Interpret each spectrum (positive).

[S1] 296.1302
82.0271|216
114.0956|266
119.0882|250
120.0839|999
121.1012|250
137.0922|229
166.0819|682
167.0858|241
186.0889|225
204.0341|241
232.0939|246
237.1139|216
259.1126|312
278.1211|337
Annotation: Precursor loses H2O to 278.1211. Fragments with one fitting formula: 121.1012 C9H13+. Retention 2.1 min.

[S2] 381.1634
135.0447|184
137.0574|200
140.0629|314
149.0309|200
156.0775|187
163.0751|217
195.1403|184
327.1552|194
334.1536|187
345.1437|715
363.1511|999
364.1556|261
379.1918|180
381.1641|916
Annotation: Precursor loses H2O to 363.1511, 2 H2O to 345.1437. Retention 3.1 min.

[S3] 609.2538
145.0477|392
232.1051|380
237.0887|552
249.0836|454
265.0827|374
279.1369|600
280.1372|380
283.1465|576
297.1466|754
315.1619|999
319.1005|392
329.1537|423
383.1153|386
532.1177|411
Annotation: Tentative composition C30H41O13+. Retention 3.3 min.
Fragment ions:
237.0887 C16H13O2+
279.1369 C19H19O2+
283.1465 C22H19+
297.1466 C19H21O3+
315.1619 C12H27O9+
319.1005 C13H19O9+
329.1537 C23H21O2+
383.1153 C14H23O12+

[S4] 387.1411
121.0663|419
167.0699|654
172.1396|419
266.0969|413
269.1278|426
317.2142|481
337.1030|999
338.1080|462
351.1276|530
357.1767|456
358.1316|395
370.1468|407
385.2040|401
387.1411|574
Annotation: Tentative composition C21H23O7+. This scan alone may not settle the call. Some main peaks are unassigned, so the spectrum may be mixed. Retention 3.8 min.

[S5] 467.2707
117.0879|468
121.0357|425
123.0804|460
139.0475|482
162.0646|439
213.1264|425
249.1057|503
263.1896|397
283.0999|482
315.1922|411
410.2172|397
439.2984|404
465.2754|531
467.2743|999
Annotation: Unassigned. Retention 4.4 min.

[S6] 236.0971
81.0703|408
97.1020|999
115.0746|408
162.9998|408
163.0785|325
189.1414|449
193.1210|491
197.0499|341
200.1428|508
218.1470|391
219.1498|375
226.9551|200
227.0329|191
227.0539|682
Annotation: Fragments with one fitting formula: 97.1020 C7H13+, 81.0703 C6H9+. Retention 4.4 min.

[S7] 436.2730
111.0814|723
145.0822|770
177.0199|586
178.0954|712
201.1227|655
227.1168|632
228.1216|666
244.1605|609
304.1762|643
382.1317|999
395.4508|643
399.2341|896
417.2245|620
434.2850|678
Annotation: Fragments with one fitting formula: 111.0814 C7H11O+. Retention 4.7 min.

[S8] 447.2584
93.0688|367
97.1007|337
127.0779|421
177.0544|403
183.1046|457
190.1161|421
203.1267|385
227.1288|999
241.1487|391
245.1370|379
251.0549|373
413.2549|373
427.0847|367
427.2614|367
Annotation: Fragments with one fitting formula: 97.1007 C7H13+. Retention 4.7 min.

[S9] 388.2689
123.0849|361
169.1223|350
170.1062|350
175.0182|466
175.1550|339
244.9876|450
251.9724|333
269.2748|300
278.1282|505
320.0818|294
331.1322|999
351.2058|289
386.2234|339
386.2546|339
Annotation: Unknown. Retention 5.3 min.

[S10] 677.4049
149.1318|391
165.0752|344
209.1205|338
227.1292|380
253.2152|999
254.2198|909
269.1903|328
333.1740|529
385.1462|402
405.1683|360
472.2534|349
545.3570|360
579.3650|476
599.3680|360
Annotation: Unassigned. Retention 6.0 min.

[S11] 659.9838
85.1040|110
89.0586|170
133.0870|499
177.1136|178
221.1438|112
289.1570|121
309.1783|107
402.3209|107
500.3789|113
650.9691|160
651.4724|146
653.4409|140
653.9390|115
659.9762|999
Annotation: Fragments with one fitting formula: 89.0586 C4H9O2+. Possible markers: 89.0586 (polyethylene glycol unit). Retention 8.5 min.

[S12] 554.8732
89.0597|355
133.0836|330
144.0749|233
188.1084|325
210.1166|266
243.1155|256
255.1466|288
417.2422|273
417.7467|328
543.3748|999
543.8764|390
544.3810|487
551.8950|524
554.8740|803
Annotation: Fragments with one fitting formula: 89.0597 C4H9O2+. Possible markers: 89.0597 (polyethylene glycol unit). Retention 8.6 min.

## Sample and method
Organism or sample type: Homo sapiens
MS platform: maXis
Study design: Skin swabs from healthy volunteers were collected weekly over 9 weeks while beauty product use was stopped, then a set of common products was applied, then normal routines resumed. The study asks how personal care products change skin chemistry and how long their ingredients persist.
Time: week 8.5
Treatment: personal products resumed
Method: C18 positive ESI, maXis Q-TOF
Clinical group: healthy
Material: skin swab, Arm
Project: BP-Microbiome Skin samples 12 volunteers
